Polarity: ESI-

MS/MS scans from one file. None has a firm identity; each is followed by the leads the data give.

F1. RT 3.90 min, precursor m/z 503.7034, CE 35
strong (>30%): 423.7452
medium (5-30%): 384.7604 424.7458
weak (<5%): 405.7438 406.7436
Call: Likely inorganic or metal-containing ion.

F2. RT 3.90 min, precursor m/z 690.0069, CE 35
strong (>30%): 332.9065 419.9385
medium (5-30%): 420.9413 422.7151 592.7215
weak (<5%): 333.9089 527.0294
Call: Likely inorganic or metal-containing ion.

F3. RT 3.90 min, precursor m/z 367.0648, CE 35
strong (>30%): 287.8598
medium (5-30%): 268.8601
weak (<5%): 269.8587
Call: Likely inorganic or metal-containing ion.
